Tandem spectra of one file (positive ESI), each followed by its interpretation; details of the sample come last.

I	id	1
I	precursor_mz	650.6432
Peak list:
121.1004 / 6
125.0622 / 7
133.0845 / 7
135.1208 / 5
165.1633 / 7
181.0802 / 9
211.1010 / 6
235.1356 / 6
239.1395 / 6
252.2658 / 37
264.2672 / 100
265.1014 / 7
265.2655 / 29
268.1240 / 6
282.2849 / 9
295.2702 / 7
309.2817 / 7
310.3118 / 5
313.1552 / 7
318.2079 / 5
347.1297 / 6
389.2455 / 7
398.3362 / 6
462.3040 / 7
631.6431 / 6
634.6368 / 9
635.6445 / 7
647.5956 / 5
Ion C42H84NO3+, likely [M+H]+ of C42H83NO3; structure open. Class: Sphingolipids. RT 673 s.
Peak formulas, by exact mass: 264.2672 C18H34N+; 165.1633 C12H21+; 121.1004 C9H13+

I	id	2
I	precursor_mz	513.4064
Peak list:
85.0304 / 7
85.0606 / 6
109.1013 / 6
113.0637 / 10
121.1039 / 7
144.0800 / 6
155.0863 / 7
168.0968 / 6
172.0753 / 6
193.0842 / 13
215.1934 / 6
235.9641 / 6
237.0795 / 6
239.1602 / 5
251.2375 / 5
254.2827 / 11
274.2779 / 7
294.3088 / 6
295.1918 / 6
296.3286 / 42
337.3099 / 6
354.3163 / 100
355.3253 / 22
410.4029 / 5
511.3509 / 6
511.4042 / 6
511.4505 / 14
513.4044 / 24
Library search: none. No confident formula. Low-mass fragments fit 144.0800 C10H10N+, 109.1013 C8H13+. RT 668 s.

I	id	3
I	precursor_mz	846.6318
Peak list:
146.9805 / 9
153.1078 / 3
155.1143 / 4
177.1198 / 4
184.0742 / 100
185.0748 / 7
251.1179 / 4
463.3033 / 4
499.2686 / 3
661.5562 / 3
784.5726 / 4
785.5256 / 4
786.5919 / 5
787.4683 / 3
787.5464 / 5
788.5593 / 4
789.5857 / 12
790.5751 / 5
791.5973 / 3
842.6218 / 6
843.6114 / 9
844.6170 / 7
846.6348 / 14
Tentatively the lipid PC O-42:7 (C50H88NO7P, [M+H]+). A better scan would help confirm this. RT 679 s.
Peak formulas, by exact mass: 846.6348 precursor; 790.5751 C46H81NO7P+; 788.5593 C46H79NO7P+

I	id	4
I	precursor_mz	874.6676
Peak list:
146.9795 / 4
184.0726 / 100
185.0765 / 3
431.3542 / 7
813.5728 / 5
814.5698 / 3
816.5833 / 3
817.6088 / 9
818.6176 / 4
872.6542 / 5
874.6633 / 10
Probably PC O-44:7, C52H92NO7P, as [M+H]+. A better scan would help confirm this. RT 664 s.
Peak formulas, by exact mass: 874.6633 precursor; 817.6088 C49H86O7P+

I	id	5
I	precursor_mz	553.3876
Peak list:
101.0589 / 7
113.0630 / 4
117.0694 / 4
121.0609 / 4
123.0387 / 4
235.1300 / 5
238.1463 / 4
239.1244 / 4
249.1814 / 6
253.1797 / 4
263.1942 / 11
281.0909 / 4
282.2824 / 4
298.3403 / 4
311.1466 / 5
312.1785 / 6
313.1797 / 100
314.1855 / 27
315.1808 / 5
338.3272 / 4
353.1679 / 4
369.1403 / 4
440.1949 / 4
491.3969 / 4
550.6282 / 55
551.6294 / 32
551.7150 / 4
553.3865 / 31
Ion formula probably C30H58NaO5S+. RT 658 s.

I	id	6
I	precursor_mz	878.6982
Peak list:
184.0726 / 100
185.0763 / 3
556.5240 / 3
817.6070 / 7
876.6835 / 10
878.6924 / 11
Ion C52H97NO7P+, likely [M+H]+ of C52H96NO7P; structure open. RT 660 s.

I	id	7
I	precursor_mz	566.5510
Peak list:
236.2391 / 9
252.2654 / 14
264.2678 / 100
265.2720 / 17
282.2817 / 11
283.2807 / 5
Tentatively the lipid Cer 36:1;O2 (C36H71NO3, [M+H]+). A better scan would help confirm this. RT 679 s.
Peak formulas, by exact mass: 264.2678 C18H34N+

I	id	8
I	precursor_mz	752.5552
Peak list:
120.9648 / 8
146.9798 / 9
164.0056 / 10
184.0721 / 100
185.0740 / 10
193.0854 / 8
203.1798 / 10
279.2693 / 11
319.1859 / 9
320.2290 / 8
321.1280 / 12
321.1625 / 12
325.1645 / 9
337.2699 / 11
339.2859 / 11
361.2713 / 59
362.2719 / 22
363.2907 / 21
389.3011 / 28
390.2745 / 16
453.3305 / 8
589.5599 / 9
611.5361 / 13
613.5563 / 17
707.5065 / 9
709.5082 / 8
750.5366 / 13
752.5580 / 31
Ion formula probably C43H79NO7P+. RT 663 s.
Peak formulas, by exact mass: 752.5580 precursor; 611.5361 C41H71O3+; 390.2745 C20H41NO4P+; 363.2907 C26H37N+•; 361.2713 C23H37O3+; 321.1625 C25H21+; 203.1798 C15H23+; 193.0854 C11H13O3+

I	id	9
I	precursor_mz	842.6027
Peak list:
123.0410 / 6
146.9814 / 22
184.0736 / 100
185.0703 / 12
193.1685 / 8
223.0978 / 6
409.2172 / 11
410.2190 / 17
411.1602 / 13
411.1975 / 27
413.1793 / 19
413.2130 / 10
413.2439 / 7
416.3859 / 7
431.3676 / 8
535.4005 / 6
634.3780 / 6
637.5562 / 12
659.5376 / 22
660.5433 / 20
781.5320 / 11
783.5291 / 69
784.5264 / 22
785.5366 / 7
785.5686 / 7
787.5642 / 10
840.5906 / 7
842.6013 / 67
Ion formula probably C48H86NNaO7P+. Another ion of the same compound would help confirm this. RT 663 s.
Peak formulas, by exact mass: 842.6013 precursor; 787.5642 C47H80O7P+; 783.5291 C45H77NaO7P+; 660.5433 C39H76NNaO3P+; 431.3676 C32H47+; 146.9814 C2H5NaO4P+; 123.0410 C5H8NaO2+

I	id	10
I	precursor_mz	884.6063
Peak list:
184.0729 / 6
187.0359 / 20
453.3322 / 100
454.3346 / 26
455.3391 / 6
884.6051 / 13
Tentatively the lipid Hex2Cer 34:1;O2 (C46H87NO13, [M+Na]+). Another ion of the same compound would help confirm this. RT 662 s.

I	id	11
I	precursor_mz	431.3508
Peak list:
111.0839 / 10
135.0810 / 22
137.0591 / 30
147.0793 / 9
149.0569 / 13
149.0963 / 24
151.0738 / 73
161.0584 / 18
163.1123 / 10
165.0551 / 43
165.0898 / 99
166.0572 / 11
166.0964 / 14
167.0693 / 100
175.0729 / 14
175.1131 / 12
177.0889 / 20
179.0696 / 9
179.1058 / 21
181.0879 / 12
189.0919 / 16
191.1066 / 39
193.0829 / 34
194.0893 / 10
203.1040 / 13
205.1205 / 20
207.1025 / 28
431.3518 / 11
Ion formula probably C28H47O3+. A better scan would help confirm this. RT 661 s.
Peak formulas, by exact mass: 431.3518 precursor; 191.1066 C12H15O2+; 179.1058 C11H15O2+; 179.0696 C10H11O3+; 167.0693 C9H11O3+; 165.0898 C10H13O2+; 165.0551 C9H9O3+; 161.0584 C10H9O2+; 149.0963 C10H13O+; 147.0793 C10H11O+; 137.0591 C8H9O2+; 135.0810 C9H11O+

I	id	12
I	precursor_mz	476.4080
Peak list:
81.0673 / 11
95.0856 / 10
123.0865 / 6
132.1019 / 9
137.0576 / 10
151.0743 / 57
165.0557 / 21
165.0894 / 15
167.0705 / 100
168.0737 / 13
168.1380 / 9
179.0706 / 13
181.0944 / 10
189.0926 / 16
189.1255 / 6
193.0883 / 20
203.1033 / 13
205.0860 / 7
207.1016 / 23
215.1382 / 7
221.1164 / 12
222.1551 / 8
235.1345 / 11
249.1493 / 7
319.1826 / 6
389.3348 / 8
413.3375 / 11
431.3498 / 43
Ion formula probably C30H54NO3+. A better scan would help confirm this. RT 663 s.
Peak formulas, by exact mass: 431.3498 C28H47O3+; 221.1164 C13H17O3+; 207.1016 C12H15O3+; 205.0860 C12H13O3+; 179.0706 C10H11O3+; 168.1380 C10H18NO+; 167.0705 C9H11O3+; 151.0743 C9H11O2+; 132.1019 C6H14NO2+; 95.0856 C7H11+

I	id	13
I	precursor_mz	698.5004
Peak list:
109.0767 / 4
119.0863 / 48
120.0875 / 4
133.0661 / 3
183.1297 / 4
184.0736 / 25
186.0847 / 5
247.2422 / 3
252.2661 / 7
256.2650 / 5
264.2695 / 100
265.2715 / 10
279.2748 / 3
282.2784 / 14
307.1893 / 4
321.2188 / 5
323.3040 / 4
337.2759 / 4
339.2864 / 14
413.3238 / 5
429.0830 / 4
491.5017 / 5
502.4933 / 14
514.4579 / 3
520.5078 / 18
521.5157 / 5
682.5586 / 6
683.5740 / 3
Ion formula probably C42H68NO7+. A better scan would help confirm this. RT 678 s.

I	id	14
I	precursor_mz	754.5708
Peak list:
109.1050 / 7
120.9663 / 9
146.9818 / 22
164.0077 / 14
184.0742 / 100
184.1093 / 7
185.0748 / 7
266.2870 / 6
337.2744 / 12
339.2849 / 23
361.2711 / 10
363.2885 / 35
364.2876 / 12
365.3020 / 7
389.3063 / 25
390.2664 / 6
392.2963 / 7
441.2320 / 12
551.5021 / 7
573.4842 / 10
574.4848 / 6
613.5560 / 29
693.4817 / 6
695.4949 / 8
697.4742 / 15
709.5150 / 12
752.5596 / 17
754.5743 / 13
Ion formula probably C43H81NO7P+. Class: Glycerophospholipids. RT 670 s.
Peak formulas, by exact mass: 754.5743 precursor; 709.5150 C41H74O7P+; 613.5560 C41H73O3+; 573.4842 C37H65O4+; 551.5021 C35H67O4+; 389.3063 C28H39N+•; 363.2885 C23H39O3+; 337.2744 C24H35N+•; 184.1093 C6H19NO3P+

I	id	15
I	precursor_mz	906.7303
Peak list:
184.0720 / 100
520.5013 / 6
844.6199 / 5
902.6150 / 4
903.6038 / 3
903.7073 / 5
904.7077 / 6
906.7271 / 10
Ion C54H101NO7P+, likely [M+H]+ of C54H100NO7P; structure open. Class: Glycerophospholipids. RT 682 s.

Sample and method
Sample origin: Homo sapiens
Mass spectrometer: maXis
Study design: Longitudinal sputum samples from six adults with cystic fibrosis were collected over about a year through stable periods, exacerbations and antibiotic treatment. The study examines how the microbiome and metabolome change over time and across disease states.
Material: sputum
Clinical group: cystic fibrosis
Extract: ethyl acetate and methanol
Method: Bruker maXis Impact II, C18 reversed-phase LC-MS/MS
Data set: Longitudinal CF Sputum Samples
Repository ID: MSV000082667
